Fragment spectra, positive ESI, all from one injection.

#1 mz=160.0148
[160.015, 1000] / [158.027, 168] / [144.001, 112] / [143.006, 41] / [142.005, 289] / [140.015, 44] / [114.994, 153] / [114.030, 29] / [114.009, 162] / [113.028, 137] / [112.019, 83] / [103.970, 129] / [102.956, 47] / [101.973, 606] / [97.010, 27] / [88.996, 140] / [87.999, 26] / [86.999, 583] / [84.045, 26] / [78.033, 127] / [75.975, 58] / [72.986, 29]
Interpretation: Reads as calcium adduct ion (CaC3H8N2O3+). Confidence 0.73. Elutes at 0.6 min.

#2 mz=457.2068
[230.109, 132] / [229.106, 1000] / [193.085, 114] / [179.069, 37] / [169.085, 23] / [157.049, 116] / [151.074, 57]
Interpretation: C22H33O10+; most likely C11H16O5 as [2M+H]+. No structure assigned. This ion alone may not settle the call. Confidence 0.89. Elutes at 2.6 min.
Annotated peaks: 151.074: C9H11O2+ | 157.049: C7H9O4+ | 193.085: C11H13O3+ | 229.106: C11H17O5+

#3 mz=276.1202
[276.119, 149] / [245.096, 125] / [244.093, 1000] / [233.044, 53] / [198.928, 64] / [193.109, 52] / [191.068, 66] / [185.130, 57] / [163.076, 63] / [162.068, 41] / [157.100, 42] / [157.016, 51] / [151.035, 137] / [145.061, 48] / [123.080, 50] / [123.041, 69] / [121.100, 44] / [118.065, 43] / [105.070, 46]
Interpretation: Tentative composition C13H19NNaO4+. Confidence 0.79. Elutes at 2.9 min.
Annotated peaks: 105.070: C8H9+ loss of C5H10NNaO4 | 118.065: C8H8N+ loss of C5H11NaO4 | 121.100: C9H13+ loss of C4H6NNaO4 | 123.080: C8H11O+ loss of C5H8NNaO3 | 145.061: C8H10NaO+ loss of C5H9NO3 | 151.035: C6H8NaO3+ loss of C7H11NO | 163.076: C10H11O2+ loss of C3H8NNaO2 | 191.068: C9H12NaO3+ loss of C4H7NO | 244.093: C12H15NNaO3+ loss of CH4O | 276.119: C13H19NNaO4+ precursor

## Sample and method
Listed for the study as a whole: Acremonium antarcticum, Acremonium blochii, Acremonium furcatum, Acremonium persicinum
Instrument: impact HD
Preparation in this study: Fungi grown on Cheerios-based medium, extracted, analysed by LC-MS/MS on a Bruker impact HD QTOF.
This injection: method: LC-MS/MS, Bruker impact HD; medium: Cheerios-based medium
Study: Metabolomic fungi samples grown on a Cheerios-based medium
